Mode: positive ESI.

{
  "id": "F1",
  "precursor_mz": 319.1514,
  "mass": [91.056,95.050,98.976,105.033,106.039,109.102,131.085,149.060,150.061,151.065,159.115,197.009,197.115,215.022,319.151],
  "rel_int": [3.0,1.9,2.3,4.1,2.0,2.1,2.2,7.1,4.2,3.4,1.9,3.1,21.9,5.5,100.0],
  "label": ["C7H7+","C6H7O+","","","","C8H13+","","C9H9O2+","","","","","C9H18NaO3+","","C16H24NaO5+ precursor"]
}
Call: C16H24NaO5+; most likely C16H24O5 as [M+Na]+. No structure assigned. This scan alone may not settle the call. RT = 305 s.
Possible structures for C16H24O5 [M+Na]+ (probability): 2-[2-(2-propoxyethoxy)ethoxy]ethyl benzoate, CCCOCCOCCOCCOC(=O)c1ccccc1 (in silico), p=11%; 2-[2-(2-propan-2-yloxyethoxy)ethoxy]ethyl benzoate, CC(C)OCCOCCOCCOC(=O)c1ccccc1, p=10%; something else, p=79%

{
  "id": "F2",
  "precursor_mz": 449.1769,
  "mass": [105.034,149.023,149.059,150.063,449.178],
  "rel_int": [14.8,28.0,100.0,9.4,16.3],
  "label": ["C7H5O+","","","","C21H30NaO9+ precursor"]
}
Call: Tentative composition C21H30NaO9+. This scan alone may not settle the call. RT = 308 s

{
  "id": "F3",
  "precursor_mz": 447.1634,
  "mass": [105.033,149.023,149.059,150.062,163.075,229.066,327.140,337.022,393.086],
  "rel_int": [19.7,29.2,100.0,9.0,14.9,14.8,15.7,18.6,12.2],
  "label": ["C7H5O+","C8H5O3+","C9H9O2+","","C10H11O2+","C17H9O+","","",""]
}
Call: Tentative composition C23H27O9+. Another ion of the same compound would help confirm this. RT = 309 s

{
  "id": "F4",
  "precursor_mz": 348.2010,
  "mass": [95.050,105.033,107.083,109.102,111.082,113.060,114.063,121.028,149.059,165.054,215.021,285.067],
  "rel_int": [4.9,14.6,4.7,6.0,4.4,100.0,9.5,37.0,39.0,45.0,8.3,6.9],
  "label": ["C6H7O+","C7H5O+","","C8H13+","C7H11O+","C6H9O2+","","C7H5O2+","C9H9O2+","C9H9O3+","",""]
}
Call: [M+NH4]+ of C16H26O7, probably Tetraethylene glycol dimethacrylate, C=C(C)C(=O)OCCOCCOCCOCCOC(=O)C(=C)C. RT = 311 s.
Possible structures for C16H26O7 [M+NH4]+ (probability): Tetraethylene glycol dimethacrylate, C=C(C)C(=O)OCCOCCOCCOCCOC(=O)C(=C)C, p=75%; something else, p=25%

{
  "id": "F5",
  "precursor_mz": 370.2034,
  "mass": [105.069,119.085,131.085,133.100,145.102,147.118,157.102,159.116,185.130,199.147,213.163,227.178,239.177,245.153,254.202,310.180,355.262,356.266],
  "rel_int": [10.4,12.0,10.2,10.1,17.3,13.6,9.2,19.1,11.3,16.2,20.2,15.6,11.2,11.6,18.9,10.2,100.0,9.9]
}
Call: Composition C19H32NO4S+; not identified further. This scan alone may not settle the call. RT = 312 s

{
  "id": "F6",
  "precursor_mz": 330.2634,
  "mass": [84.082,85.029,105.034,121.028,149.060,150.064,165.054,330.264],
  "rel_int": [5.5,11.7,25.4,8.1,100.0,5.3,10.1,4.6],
  "label": ["C5H10N+","C4H5O2+","C7H5O+","C7H5O2+","C9H9O2+","","","C18H36NO4+ precursor"]
}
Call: Composition C18H36NO4+; not identified further. Class: Fatty Acyls. This scan alone may not settle the call. RT = 312 s

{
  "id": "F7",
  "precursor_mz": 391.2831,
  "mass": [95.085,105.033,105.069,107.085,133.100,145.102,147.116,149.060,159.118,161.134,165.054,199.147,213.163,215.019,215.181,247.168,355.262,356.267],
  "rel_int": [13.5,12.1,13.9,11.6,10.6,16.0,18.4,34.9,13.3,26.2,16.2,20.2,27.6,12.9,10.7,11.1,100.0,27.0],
  "label": ["C7H11+","C7H5O+","","C8H11+","C10H13+","C11H13+","C11H15+","C9H9O2+","C12H15+","C12H17+","","","C16H21+","","C16H23+","","C24H35O2+ loss of 2 H2O",""]
}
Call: Composition C24H39O4+; not identified further. This scan alone may not settle the call. RT = 314 s

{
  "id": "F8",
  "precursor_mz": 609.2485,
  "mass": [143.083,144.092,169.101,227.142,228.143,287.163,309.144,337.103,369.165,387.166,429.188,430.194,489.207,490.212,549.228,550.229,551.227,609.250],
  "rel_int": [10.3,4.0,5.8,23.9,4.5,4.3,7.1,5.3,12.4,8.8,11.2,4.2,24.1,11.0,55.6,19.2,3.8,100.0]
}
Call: Composition C28H42NaO13+; not identified further. This scan alone may not settle the call. RT = 317 s

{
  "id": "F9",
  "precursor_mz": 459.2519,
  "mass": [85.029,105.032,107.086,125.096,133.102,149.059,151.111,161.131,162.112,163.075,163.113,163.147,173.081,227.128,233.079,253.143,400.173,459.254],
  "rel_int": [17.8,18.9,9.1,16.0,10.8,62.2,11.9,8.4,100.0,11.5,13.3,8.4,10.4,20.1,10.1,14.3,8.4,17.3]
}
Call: Fragments with one fitting formula: 133.102 C10H13+, 107.086 C8H11+, 85.029 C4H5O2+. RT = 317 s

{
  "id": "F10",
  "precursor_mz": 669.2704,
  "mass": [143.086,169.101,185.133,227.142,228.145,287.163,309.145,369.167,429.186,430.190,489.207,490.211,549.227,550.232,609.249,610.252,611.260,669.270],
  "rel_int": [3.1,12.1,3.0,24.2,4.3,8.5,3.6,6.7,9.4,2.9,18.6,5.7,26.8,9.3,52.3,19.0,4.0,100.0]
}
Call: Tentative composition C30H46NaO15+. This scan alone may not settle the call. RT = 318 s

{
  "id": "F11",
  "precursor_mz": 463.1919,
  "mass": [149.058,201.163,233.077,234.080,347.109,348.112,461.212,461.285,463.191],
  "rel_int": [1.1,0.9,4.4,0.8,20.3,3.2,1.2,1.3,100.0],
  "label": ["C7H10NaO2+","","","","C16H20NaO7+","","","","C22H32NaO9+ precursor"]
}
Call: C22H32NaO9+; most likely C22H32O9 as [M+Na]+. No structure assigned. RT = 321 s

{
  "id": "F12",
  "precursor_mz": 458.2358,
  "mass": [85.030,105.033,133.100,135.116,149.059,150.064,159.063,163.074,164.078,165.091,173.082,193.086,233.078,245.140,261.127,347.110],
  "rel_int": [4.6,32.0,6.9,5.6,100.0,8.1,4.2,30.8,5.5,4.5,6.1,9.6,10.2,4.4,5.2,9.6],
  "label": ["C4H5O2+","C7H5O+","","C10H15+","C9H9O2+","","","","","C10H13O2+","C8H13O4+","C11H13O3+","","C12H21O5+","",""]
}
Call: Tentative composition C22H36NO9+. Another ion of the same compound would help confirm this. RT = 322 s

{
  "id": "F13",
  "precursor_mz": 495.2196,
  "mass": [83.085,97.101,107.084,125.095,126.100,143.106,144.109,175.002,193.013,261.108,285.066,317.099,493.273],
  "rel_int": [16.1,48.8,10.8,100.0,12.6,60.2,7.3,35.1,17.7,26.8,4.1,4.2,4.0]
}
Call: Fragments with one fitting formula: 97.101 C7H13+, 83.085 C6H11+. RT = 323 s

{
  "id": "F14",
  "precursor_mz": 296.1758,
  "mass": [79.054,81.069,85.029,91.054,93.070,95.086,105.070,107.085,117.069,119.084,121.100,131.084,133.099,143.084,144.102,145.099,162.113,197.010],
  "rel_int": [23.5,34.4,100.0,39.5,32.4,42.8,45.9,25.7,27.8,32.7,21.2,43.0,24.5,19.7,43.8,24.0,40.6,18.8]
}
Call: Fragments with one fitting formula: 95.086 C7H11+. RT = 323 s

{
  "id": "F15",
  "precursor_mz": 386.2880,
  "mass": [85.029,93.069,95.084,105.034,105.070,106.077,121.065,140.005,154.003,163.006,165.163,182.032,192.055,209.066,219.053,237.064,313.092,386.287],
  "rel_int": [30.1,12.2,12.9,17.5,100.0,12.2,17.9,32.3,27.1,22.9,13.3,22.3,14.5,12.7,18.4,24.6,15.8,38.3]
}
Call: Composition C21H40NO5+; not identified further. This scan alone may not settle the call. RT = 324 s

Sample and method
Source: Homo sapiens
MS platform: maXis
Preparation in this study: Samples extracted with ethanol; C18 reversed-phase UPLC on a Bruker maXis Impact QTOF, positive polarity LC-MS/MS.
Clinical group: healthy late preterm infant
Material: feces
Method: C18 RP-UPLC maXis Impact positive mode
MassIVE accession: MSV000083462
